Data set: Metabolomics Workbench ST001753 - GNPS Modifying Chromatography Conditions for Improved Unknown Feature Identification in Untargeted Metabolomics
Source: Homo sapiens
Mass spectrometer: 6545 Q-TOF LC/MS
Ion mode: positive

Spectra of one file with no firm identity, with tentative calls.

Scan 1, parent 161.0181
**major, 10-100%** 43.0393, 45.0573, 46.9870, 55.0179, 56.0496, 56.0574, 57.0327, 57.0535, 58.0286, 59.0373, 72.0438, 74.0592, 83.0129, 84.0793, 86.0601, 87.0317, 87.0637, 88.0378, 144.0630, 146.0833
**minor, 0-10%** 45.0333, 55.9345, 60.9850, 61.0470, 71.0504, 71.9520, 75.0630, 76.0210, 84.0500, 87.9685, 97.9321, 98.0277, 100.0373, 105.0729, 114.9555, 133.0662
Fragments with one fitting formula: 83.0129 C4H3O2+, 58.0286 C2H4NO+.

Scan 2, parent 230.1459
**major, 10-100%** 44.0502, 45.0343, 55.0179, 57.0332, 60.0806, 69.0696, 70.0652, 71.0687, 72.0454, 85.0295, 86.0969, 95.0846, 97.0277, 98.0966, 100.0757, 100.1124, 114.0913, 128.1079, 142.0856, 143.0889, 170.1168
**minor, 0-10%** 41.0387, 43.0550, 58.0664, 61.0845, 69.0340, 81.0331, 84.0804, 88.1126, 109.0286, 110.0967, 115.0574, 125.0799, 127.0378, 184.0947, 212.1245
Fragments with one fitting formula: 100.1124 C6H14N+, 60.0806 C3H10N+.

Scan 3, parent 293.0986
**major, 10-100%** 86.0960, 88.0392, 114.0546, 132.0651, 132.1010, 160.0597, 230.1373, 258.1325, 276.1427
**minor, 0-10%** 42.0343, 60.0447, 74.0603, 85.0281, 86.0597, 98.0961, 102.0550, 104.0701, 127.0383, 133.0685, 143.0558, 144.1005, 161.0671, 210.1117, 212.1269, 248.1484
[M+H]+ of C10H16N2O8, probably EDTA, O=C(O)CN(CCN(CC(=O)O)CC(=O)O)CC(=O)O. Likely class: Carboxylic acids and derivatives.
Candidates for C10H16N2O8 [M+H]+, with the chance of each: EDTA, O=C(O)CN(CCN(CC(=O)O)CC(=O)O)CC(=O)O, p=0.85 | none of these, p=0.15
Assigned peaks: 60.0447: C2H6NO+ | 74.0603: C3H8NO+ | 86.0597: C4H8NO+ | 86.0960: C5H12N+ | 88.0392: C3H6NO2+ | 98.0961: C6H12N+ | 102.0550: C4H8NO2+ | 114.0546: C5H8NO2+ | 132.0651: C5H10NO3+ | 132.1010: C6H14NO2+ | 160.0597: C6H10NO4+ from *CCN(CC(=O)O)CC(=O)O

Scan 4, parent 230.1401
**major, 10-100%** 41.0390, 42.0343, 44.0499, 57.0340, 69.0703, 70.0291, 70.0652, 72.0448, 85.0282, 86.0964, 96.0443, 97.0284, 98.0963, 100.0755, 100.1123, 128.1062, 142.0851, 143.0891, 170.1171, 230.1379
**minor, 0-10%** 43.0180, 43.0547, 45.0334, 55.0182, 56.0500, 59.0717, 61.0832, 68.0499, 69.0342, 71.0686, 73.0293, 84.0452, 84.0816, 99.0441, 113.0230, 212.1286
Neutral losses: H2O to 212.1286, C6H10O4 to 84.0816. Fragments with one fitting formula: 170.1171 C9H16NO2+, 113.0230 C5H5O3+, 100.1123 C6H14N+, 100.0755 C5H10NO+, 99.0441 C5H7O2+, 98.0963 C6H12N+, 97.0284 C5H5O2+, 96.0443 C5H6NO+, 86.0964 C5H12N+, 85.0282 C4H5O2+, 72.0448 C3H6NO+, 70.0652 C4H8N+, 70.0291 C3H4NO+, 69.0703 C5H9+, 68.0499 C4H6N+, 57.0340 C3H5O+, 56.0500 C3H6N+, 55.0182 C3H3O+, 45.0334 C2H5O+, 44.0499 C2H6N+, 43.0547 C3H7+, 43.0180 C2H3O+, 42.0343 C2H4N+, 41.0390 C3H5+. Commonly read as 86.0964 (leucine or isoleucine immonium), 70.0652 (proline immonium), though other structures fit.

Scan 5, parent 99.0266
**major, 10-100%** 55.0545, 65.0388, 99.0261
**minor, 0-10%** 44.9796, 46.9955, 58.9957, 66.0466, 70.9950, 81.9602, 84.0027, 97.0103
C5H7S+; most likely C5H6S as [M+H]+. No structure assigned.
Candidates for C5H6S [M+H]+, with the chance of each: 3-Methylthiophene, Cc1ccsc1, p=0.30 | penta-2,4-dienethial, C=CC=CC=S, p=0.14 | 2-Methylthiophene, Cc1cccs1, p=0.10 | none of these, p=0.46
Assigned peaks: 44.9796: CHS+ loss of C4H6 | 55.0545: C4H7+ loss of CS | 58.9957: C2H3S+ loss of C3H4 | 65.0388: C5H5+ loss of H2S | 99.0261: precursor

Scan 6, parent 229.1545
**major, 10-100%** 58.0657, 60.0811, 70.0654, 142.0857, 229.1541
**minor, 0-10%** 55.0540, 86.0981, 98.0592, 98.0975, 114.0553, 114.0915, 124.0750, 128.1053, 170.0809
[M]+ of C11H21N2O3; best candidate, uncertain: Tmap, CC(C(=O)N1CCCC1C(=O)[O-])[N+](C)(C)C. Likely class: Carboxylic acids and derivatives.
Candidates for C11H20N2O3 [M]+, with the chance of each: Tmap, CC(C(=O)N1CCCC1C(=O)[O-])[N+](C)(C)C, p=0.70 | none of these, p=0.30
Assigned peaks: 58.0657: C3H8N+ | 60.0811: C3H10N+ | 70.0654: C4H8N+ | 114.0553: C5H8NO2+ | 124.0750: C7H10NO+ | 142.0857: C7H12NO2+ loss of C4H9NO | 170.0809: C8H12NO3+ loss of C3H9N | 229.1541: precursor

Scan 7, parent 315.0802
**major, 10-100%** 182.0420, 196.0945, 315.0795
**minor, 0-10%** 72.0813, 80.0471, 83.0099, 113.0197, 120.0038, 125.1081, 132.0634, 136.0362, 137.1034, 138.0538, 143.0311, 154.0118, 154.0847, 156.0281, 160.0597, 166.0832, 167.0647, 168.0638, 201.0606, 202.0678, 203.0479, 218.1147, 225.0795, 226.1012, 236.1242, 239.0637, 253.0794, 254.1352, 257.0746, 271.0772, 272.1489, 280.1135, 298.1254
[M+Na]+ of C10H16N2O8; best candidate, uncertain: EDTA, O=C(O)CN(CCN(CC(=O)O)CC(=O)O)CC(=O)O.
Candidates for C10H16N2O8 [M+Na]+, with the chance of each: EDTA, O=C(O)CN(CCN(CC(=O)O)CC(=O)O)CC(=O)O, p=0.65 | C=C(OO)N(CCN(CC(=O)O)CC(=O)O)C(=C)OO, p=0.04 | C=COON(CCN(CC(=O)O)CC(=O)O)OOC=C, p=0.04 | CC(=O)ON(CCN(CC(=O)O)CC(=O)O)CC(=O)O, p=0.04 | none of these, p=0.23
Assigned peaks: 72.0813: C4H10N+ | 80.0471: C3H7NNa+ | 83.0099: C2H4NaO2+ | 113.0197: C3H6NaO3+ | 136.0362: C5H7NNaO2+ | 138.0538: C7H8NO2+ | 143.0311: C4H8NaO4+ | 156.0281: C6H6NO4+ | 166.0832: C7H13NNaO2+ | 182.0420: C6H9NNaO4+ | 196.0945: C8H15NNaO3+ | 201.0606: C5H13O8+ | 202.0678: C6H13NNaO5+ | 253.0794: C9H14N2NaO5+ loss of CH2O3 | 257.0746: C8H14N2NaO6+ loss of C2H2O2 | 315.0795: precursor

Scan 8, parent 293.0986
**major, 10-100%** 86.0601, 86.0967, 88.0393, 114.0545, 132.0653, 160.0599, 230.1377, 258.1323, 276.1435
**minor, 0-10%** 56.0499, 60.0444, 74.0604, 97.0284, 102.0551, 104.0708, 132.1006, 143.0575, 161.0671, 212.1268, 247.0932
[M+H]+ of C10H16N2O8, probably EDTA, O=C(O)CN(CCN(CC(=O)O)CC(=O)O)CC(=O)O. Likely class: Carboxylic acids and derivatives.
Candidates for C10H16N2O8 [M+H]+, with the chance of each: EDTA, O=C(O)CN(CCN(CC(=O)O)CC(=O)O)CC(=O)O, p=0.85 | none of these, p=0.15
Assigned peaks: 74.0604: C3H8NO+ | 86.0601: C4H8NO+ | 86.0967: C5H12N+ | 88.0393: C3H6NO2+ | 114.0545: C5H8NO2+ | 132.0653: C5H10NO3+ | 132.1006: C6H14NO2+ | 160.0599: C6H10NO4+ from *CCN(CC(=O)O)CC(=O)O

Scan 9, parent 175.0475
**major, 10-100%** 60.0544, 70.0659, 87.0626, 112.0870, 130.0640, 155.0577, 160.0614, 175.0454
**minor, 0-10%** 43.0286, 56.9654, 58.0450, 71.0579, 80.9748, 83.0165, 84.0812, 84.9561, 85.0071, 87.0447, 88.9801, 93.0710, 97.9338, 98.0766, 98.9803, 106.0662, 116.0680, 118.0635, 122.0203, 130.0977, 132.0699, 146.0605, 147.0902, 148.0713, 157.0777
Not annotated.

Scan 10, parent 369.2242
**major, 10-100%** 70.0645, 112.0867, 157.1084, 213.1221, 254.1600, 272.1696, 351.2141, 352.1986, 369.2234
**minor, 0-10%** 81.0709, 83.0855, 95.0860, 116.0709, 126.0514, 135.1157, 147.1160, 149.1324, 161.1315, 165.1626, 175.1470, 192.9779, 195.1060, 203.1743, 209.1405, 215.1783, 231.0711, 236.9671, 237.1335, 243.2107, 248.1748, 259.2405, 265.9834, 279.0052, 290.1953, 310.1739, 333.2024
Likely H-arg-pro-pro-oh sulfate salt, NC(N)=NCCCC(N)C(=O)N1CCCC1C(=O)N1CCCC1C(=O)O or a close isomer (C16H28N6O4, [M+H]+). Likely class: Polypeptides.
Candidates for C16H28N6O4 [M+H]+, with the chance of each: H-arg-pro-pro-oh sulfate salt, NC(N)=NCCCC(N)C(=O)N1CCCC1C(=O)N1CCCC1C(=O)O, p=0.74 | none of these, p=0.26
Assigned peaks: 70.0645: C4H8N+ | 83.0855: C6H11+ | 95.0860: C7H11+ | 112.0867: C5H10N3+ | 116.0709: C5H10NO2+ | 135.1157: C10H15+ | 147.1160: C11H15+ | 149.1324: C11H17+ | 157.1084: C6H13N4O+ | 161.1315: C12H17+ | 165.1626: C12H21+ | 203.1743: C10H23N2O2+ | 209.1405: C12H19NO2+• | 213.1221: C10H17N2O3+ | 237.1335: C11H17N4O2+ | 248.1748: C14H22N3O+ | 254.1600: C11H20N5O2+ | 333.2024: C16H25N6O2+ loss of 2 H2O | 351.2141: C16H27N6O3+ loss of H2O | 352.1986: C16H26N5O4+ loss of NH3 | 369.2234: precursor

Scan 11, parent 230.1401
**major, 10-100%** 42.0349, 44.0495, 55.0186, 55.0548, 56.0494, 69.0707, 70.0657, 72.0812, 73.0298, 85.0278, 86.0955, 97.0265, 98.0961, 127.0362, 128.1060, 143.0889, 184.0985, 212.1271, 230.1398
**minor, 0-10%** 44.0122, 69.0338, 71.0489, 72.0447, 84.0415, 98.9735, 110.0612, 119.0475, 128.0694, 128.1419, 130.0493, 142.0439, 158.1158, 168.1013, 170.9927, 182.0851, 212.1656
Neutral losses: C2H6O to 184.0985. Fragments with one fitting formula: 130.0493 C5H8NO3+, 98.0961 C6H12N+, 85.0278 C4H5O2+, 72.0812 C4H10N+, 72.0447 C3H6NO+, 71.0489 C4H7O+, 69.0338 C4H5O+, 56.0494 C3H6N+, 55.0548 C4H7+, 44.0495 C2H6N+.

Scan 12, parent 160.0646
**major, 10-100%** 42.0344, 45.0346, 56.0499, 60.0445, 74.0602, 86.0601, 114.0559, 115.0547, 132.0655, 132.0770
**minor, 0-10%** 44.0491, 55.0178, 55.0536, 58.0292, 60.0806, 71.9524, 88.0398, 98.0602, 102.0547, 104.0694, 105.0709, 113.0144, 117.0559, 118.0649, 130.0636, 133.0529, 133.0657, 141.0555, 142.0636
Fragments with one fitting formula: 86.0601 C4H8NO+, 56.0499 C3H6N+, 42.0344 C2H4N+.

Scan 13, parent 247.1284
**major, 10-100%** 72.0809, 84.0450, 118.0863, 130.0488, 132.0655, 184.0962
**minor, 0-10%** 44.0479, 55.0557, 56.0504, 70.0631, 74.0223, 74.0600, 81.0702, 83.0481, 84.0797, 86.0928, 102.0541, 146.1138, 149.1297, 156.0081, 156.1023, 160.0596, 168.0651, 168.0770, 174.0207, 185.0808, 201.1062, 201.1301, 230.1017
[M+H]+ of C10H18N2O5; best candidate, uncertain: gamma-glutamylvaline, CC(C)C(NC(=O)CCC(N)C(=O)O)C(=O)O.
Candidates for C10H18N2O5 [M+H]+, with the chance of each: gamma-glutamylvaline, CC(C)C(NC(=O)CCC(N)C(=O)O)C(=O)O, p=0.68 | 2-amino-5-[[(1S)-1-carboxybutyl]amino]-5-oxopentanoic acid, CCCC(NC(=O)CCC(N)C(=O)O)C(=O)O, p=0.04 | none of these, p=0.28
Assigned peaks: 72.0809: C4H10N+ | 74.0600: C3H8NO+ | 84.0450: C4H6NO+ | 84.0797: C5H10N+ | 102.0541: C4H8NO2+ | 118.0863: C5H12NO2+ | 130.0488: C5H8NO3+ | 132.0655: C5H10NO3+ | 160.0596: C6H10NO4+ loss of C4H9NO | 184.0962: C9H14NO3+ loss of CH5NO2

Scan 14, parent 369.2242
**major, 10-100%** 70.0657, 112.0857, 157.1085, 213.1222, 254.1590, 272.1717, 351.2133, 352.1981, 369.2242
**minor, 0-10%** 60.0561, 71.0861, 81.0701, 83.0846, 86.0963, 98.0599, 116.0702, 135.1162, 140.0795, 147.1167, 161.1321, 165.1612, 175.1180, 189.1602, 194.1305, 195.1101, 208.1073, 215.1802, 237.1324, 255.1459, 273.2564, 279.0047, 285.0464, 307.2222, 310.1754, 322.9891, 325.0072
Likely H-arg-pro-pro-oh sulfate salt, NC(N)=NCCCC(N)C(=O)N1CCCC1C(=O)N1CCCC1C(=O)O or a close isomer (C16H28N6O4, [M+H]+).
Candidates for C16H28N6O4 [M+H]+, with the chance of each: H-arg-pro-pro-oh sulfate salt, NC(N)=NCCCC(N)C(=O)N1CCCC1C(=O)N1CCCC1C(=O)O, p=0.74 | none of these, p=0.26
Assigned peaks: 70.0657: C4H8N+ | 71.0861: C5H11+ | 81.0701: C6H9+ | 83.0846: C6H11+ | 86.0963: C5H12N+ | 98.0599: C5H8NO+ | 112.0857: C5H10N3+ | 116.0702: C5H10NO2+ | 135.1162: C10H15+ | 147.1167: C11H15+ | 157.1085: C6H13N4O+ | 161.1321: C12H17+ | 175.1180: C6H15N4O2+ | 189.1602: C9H21N2O2+ | 194.1305: C12H18O2+• | 195.1101: C8H13N5O+• | 208.1073: C10H14N3O2+ | 213.1222: C10H17N2O3+ | 255.1459: C13H21NO4+• | 272.1717: C11H22N5O3+ loss of C5H7NO | 307.2222: C15H27N6O+ loss of CH2O3 | 310.1754: C15H24N3O4+ loss of CH5N3 | 351.2133: C16H27N6O3+ loss of H2O | 352.1981: C16H26N5O4+ loss of NH3 | 369.2242: precursor

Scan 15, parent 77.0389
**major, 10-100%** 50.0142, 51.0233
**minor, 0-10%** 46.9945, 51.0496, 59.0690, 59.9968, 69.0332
Ion formula probably C6H5+.
Assigned peaks: 50.0142: C4H2+• | 51.0233: C4H3+ loss of C2H2

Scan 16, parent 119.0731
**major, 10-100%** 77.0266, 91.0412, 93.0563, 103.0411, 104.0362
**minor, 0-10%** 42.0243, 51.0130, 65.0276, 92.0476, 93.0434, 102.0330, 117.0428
Neutral losses: C2H4 to 91.0412, C3H6 to 77.0266.
